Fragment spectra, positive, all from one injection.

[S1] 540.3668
57.0707 33
59.0614 266
60.0816 65 C3H10N+
69.0707 29
71.0863 52 C5H11+
73.0292 172 C3H5O2+
83.0865 32
86.0973 269 C5H12N+
89.0604 193 C4H9O2+
91.9304 38
95.9298 25
104.1078 999 C5H14NO+
125.0002 142 C2H6O4P+
133.0868 52 C6H13O3+
147.0807 300 C10H11O+
184.0741 750
185.0773 43
201.9468 30
249.3045 29
253.1377 32
540.3647 479 C26H55NO8P+ (precursor)
Result: A weak lead: LPC 18:0;O, C26H54NO8P, [M+H]+. (p = 0.77). RT 252 s.

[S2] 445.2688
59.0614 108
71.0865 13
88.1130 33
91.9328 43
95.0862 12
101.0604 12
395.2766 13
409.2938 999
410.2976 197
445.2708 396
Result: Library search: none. Formula: undetermined. Mass differences fit HCl to 409.2938. Fragments with one fitting formula: 59.0614 C2H7N2+. RT 252 s.

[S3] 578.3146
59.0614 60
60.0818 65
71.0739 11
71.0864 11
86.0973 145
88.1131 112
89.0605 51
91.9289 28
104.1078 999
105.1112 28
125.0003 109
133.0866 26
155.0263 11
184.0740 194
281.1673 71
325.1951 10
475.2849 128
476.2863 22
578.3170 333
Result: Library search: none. Formula: undetermined. Fragments with one fitting formula: 104.1078 C5H14NO+, 89.0605 C4H9O2+, 88.1131 C5H14N+, 86.0973 C5H12N+, 60.0818 C3H10N+, 59.0614 C2H7N2+. Possible markers: 104.1078 (choline). RT 253 s.

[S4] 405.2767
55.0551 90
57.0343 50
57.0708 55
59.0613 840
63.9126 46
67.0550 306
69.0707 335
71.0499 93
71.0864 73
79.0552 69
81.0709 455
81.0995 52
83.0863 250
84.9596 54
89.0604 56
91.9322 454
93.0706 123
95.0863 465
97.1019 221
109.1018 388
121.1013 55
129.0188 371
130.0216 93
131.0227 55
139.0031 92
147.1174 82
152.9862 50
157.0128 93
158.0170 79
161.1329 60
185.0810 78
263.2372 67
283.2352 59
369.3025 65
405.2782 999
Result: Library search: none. Tentative formulas, best first: C23H37N2O4+ (score 0.24, explains 86%). Fragments with one fitting formula: 147.1174 C11H15+, 121.1013 C9H13+, 109.1018 C8H13+, 97.1019 C7H13+, 95.0863 C7H11+, 93.0706 C7H9+, 89.0604 C4H9O2+, 83.0863 C6H11+, 81.0709 C6H9+, 79.0552 C6H7+, 71.0864 C5H11+, 69.0707 C5H9+, 67.0550 C5H7+, 59.0613 C2H7N2+, 57.0708 C4H9+, 57.0343 C3H5O+, 55.0551 C4H7+. RT 253 s.

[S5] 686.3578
57.0708 177 C4H9+
59.0614 335
71.0499 95 C4H7O+
73.0292 270 C3H5O2+
73.0478 556
83.0500 841 C5H7O+
89.0606 94
91.0582 960
91.9307 96
93.0549 70 C3H9O3+
149.0450 109 C5H9O5+
167.0561 335 C5H11O6+
174.0321 999 C6H9NO3P+
189.0317 796 C7H10O4P+
225.0435 304 C13H7NO3+•
226.0636 277 C10H13NO3P+
230.0947 491 C10H17NO3P+
239.0956 212 C15H13NO2+•
240.0959 199
241.0632 283 C11H14O4P+
245.0947 379 C11H18O4P+
285.0109 211
299.0623 95
315.1286 71 C15H25O3P2+
355.0709 108
356.0664 72
359.0307 374
360.0302 284
361.0267 285
386.2107 858 C19H33NO5P+
401.2109 634 C20H34O6P+
429.0945 329
430.0904 255
431.0859 365
669.3322 271 C34H55O9P2+
686.3605 839 C34H58NO9P2+ (precursor)
Result: Best ion formula, uncertain: C34H58NO9P2+. This scan alone may not settle the call. (p = 0.76). RT 253 s.

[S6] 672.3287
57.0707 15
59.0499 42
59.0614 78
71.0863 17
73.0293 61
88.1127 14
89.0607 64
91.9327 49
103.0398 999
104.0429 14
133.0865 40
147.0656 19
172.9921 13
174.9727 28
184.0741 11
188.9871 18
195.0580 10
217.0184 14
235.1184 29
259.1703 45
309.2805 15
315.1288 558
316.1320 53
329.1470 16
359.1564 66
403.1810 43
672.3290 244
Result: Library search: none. Formula: undetermined. Fragments with one fitting formula: 103.0398 C4H7O3+, 89.0607 C4H9O2+, 73.0293 C3H5O2+, 59.0614 C2H7N2+. RT 254 s.

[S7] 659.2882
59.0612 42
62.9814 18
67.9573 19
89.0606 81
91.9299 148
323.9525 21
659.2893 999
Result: Best ion formula, uncertain: C33H50NaO8P2+. Another ion of the same compound would help confirm this. RT 255 s.

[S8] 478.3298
57.0710 37 C4H9+
59.0614 251
65.0396 8
67.0552 18
69.0708 20
71.0739 67
71.0864 38 C5H11+
81.0708 24
83.0865 15
85.1019 29 C6H13+
86.0973 688 C5H12N+
87.1006 22
88.1129 182 C5H14N+
91.9290 17
95.0865 37 C7H11+
97.1020 7
98.9849 19
102.1285 55 C6H16N+
109.1019 15
125.0004 173 C2H6O4P+
137.0006 15
163.0161 240 C5H8O4P+
181.0264 40 C5H10O5P+
184.0742 74
283.2650 13
419.2568 105 C21H40O6P+
420.2607 13
442.3691 19
460.3804 18
478.3310 999 C24H49NO6P+ (precursor)
Result: Likely the lipid LPC 16:0 (C24H50NO7P, [M+H-H2O]+). (p = 0.79). RT 255 s.

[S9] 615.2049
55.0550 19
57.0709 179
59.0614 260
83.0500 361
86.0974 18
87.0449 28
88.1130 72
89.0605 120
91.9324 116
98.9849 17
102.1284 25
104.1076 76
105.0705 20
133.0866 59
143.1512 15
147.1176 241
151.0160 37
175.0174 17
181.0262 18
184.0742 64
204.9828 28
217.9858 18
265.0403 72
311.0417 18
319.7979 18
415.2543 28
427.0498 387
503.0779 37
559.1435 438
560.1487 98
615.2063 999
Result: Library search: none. Tentative formulas, best first: C26H35N2O15+ (score 0.09, explains 89%). Mass differences fit C4H8 to 559.1435. Fragments with one fitting formula: 147.1176 C11H15+, 104.1076 C5H14NO+, 102.1284 C6H16N+, 89.0605 C4H9O2+, 88.1130 C5H14N+, 87.0449 C4H7O2+, 59.0614 C2H7N2+, 57.0709 C4H9+. Possible markers: 104.1076 (choline), 89.0605 (polyethylene glycol unit). RT 255 s.

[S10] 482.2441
57.0709 115 C4H9+
59.0614 759
60.0818 28
69.0710 38
71.0865 171 C5H11+
85.1022 120 C6H13+
86.0972 83
88.1129 28
89.0606 999
91.9308 29
101.0606 25
103.0394 27
104.1079 150
111.0447 26
125.0009 46 C3H6ClO3+
129.0552 69 C6H9O3+
133.0866 409
147.0660 32
165.0321 24
174.9717 26
177.1127 84
184.0745 96
188.9874 52 C8H7Cl2O+
189.0318 71 C8H10ClO3+
217.0194 25
245.0940 24
283.1763 315
315.1290 899
316.1328 108
340.2942 26
359.1556 94
403.1808 32
447.3506 24
465.2211 624 C23H39Cl2O5+
465.3766 52
466.2232 128
Result: Best ion formula, uncertain: C23H42Cl2NO5+. (p = 0.69). RT 256 s.
Candidates for C23H38Cl2O5 [M+NH4]+, with the chance of each: CCCCCCCCCc1cc(Cl)c(OCCOCCOCCOCCO)c(Cl)c1 (in silico): 16%; something else: 84%

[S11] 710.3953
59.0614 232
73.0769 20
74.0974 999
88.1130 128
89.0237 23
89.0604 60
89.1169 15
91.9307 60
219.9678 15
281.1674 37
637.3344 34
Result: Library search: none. Formula: undetermined. Fragments with one fitting formula: 89.0604 C4H9O2+, 88.1130 C5H14N+, 74.0974 C4H12N+, 59.0614 C2H7N2+. RT 256 s.

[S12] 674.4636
59.0611 20
71.0501 53 C4H7O+
83.0500 200 C5H7O+
91.9310 22
101.0605 81 C5H9O2+
103.0398 173 C4H7O3+
107.0499 309 C7H7O+ hydroxybenzyl
108.0529 16
149.0603 179 C9H9O2+
159.0812 45 C11H11O+
161.0813 91 C7H13O4+
163.1123 544 C11H15O+
164.1158 42
205.1229 36
219.1750 233 C15H23O+ (piece *Cc1cc(C(C)(C)C)c(O)c(C(C)(C)C)c1)
220.1787 25
267.1235 999 C14H19O5+
268.1268 81
317.1261 94 C14H21O8+
323.1863 823 C18H27O5+
324.1900 106
379.2491 46 C22H35O5+
415.1765 286
416.1783 41
433.1872 108 C23H29O8+
471.2396 191
472.2426 38
489.2501 282 C27H37O8+
490.2530 62
527.3024 331
528.3066 73
545.3130 401 C31H45O8+
546.3167 95
583.3649 37
601.3751 33
615.2078 31
Result: Likely CC(C)(C)c1cc(CCC(=O)OCC(CO)(CO)COC(=O)CCc2cc(C(C)(C)C)c(O)c(C(C)(C)C)c2)cc(C(C)(C)C)c1O (C39H60O8, [M+NH4]+). (p = 0.75). RT 257 s.
Candidates for C39H60O8 [M+NH4]+, with the chance of each: CC(C)(C)c1cc(CCC(=O)OCC(CO)(CO)COC(=O)CCc2cc(C(C)(C)C)c(O)c(C(C)(C)C)c2)cc(C(C)(C)C)c1O: 75%; something else: 25%

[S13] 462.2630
57.0709 49 C4H9+
59.0614 517
60.0647 12
69.0707 10
71.0865 89 C5H11+
85.1020 50 C6H13+
88.1130 92
89.0604 13
91.9333 30
103.0398 999 C4H7O3+
103.0760 10
104.0432 13
155.0263 152 C8H8ClO+
169.0423 17
183.0583 15
243.0795 16
281.1678 225 C17H26ClO+
282.1711 33
319.0952 110 C14H20ClO6+
320.0992 16
325.1927 34
369.2194 13
462.2627 39 C23H41ClNO6+ (precursor)
Result: Best ion formula, uncertain: C23H41ClNO6+. (p = 0.61). RT 258 s.
Candidates for C23H37ClO6 [M+NH4]+, with the chance of each: CCCCCCCCCc1ccc(OCCOCCOCCOCC(=O)O)c(Cl)c1 (in silico): 12%; something else: 88%

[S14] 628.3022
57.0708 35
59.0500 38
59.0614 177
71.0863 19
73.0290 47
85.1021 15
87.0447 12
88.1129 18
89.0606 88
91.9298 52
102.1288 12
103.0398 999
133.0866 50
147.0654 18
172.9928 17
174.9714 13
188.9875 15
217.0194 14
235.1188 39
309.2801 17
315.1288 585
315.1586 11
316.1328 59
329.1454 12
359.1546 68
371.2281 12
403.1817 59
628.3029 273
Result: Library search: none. Formula: undetermined. Fragments with one fitting formula: 103.0398 C4H7O3+, 89.0606 C4H9O2+, 59.0614 C2H7N2+. RT 258 s.

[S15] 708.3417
59.0614 197
88.1129 999 C5H14N+
89.1162 12
91.9294 30
174.0324 42
189.0322 33
202.0260 15
259.1704 19
378.1855 10
408.1908 15
502.1723 18
Result: Best ion formula, uncertain: C34H57NNaO9P2+. Another ion of the same compound would help confirm this. (p = 0.77). RT 258 s.

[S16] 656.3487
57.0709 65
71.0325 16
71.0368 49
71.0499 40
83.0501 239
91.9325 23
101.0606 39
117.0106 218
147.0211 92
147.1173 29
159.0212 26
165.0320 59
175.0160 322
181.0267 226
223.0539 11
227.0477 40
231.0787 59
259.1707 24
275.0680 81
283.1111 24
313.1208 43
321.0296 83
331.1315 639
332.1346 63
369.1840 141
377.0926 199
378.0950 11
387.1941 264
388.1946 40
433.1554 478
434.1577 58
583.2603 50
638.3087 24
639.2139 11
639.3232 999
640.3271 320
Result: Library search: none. Formula: undetermined. Mass differences fit NH3 to 639.3232. Fragments with one fitting formula: 57.0709 C4H9+. RT 259 s.

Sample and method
Organism: Homo sapiens
Acquired on: Q-Exactive
Preparation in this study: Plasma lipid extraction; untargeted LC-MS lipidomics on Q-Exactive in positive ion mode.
Method: positive mode LC-MS, Q-Exactive
Clinical group: normal control
Material: plasma
Study: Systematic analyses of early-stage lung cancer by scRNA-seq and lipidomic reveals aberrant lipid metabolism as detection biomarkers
